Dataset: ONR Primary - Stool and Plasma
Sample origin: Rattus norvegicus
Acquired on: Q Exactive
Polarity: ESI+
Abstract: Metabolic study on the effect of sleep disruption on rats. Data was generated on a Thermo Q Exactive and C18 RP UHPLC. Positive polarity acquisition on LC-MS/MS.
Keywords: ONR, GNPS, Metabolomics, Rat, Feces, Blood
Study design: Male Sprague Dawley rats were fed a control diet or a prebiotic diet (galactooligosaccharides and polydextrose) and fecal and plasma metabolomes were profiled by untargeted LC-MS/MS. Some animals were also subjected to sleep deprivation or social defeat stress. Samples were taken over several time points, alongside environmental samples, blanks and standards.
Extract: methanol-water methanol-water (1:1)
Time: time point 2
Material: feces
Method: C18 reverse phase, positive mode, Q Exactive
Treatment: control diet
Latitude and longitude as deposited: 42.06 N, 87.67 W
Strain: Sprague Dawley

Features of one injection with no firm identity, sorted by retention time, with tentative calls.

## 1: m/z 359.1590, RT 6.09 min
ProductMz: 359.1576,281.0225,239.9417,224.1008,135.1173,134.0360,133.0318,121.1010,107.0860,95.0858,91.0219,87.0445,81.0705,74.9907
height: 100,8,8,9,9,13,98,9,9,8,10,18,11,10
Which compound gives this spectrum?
Low-mass fragments fit 135.1173 C10H15+, 107.0860 C8H11+, 95.0858 C7H11+, 87.0445 C4H7O2+, 81.0705 C6H9+.

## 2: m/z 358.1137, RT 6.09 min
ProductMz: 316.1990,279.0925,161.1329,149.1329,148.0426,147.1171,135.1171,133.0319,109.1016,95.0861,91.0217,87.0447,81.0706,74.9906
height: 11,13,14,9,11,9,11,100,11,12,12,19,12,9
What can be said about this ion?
Tentative composition C16H24NO4S2+.
Peaks: m/z 74.9906 C2H3OS+; m/z 81.0706 C6H9+; m/z 87.0447 C4H7O2+; m/z 91.0217 C3H7OS+; m/z 95.0861 C7H11+; m/z 109.1016 C8H13+; m/z 133.0319 C5H9O2S+; m/z 135.1171 C10H15+; m/z 147.1171 C11H15+; m/z 148.0426 C5H10NO2S+; m/z 149.1329 C11H17+; m/z 161.1329 C12H17+ loss of C4H7NO4S2; m/z 279.0925 C14H17NO3S+•

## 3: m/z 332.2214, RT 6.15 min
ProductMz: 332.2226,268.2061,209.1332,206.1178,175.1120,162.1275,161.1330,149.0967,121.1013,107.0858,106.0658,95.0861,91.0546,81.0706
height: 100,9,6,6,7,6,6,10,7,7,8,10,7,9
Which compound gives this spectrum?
Tentative composition C20H30NO3+.
Peaks: m/z 81.0706 C6H9+; m/z 91.0546 C7H7+; m/z 95.0861 C7H11+; m/z 106.0658 C7H8N+; m/z 107.0858 C8H11+; m/z 121.1013 C9H13+; m/z 149.0967 C10H13O+ loss of C10H17NO2; m/z 161.1330 C12H17+ loss of C8H13NO3; m/z 162.1275 C11H16N+ loss of C9H14O3; m/z 175.1120 C12H15O+ loss of C8H15NO2; m/z 206.1178 C12H16NO2+ loss of C8H14O; m/z 268.2061 C19H26N+ loss of CH2O2 + H2O; m/z 332.2226 precursor
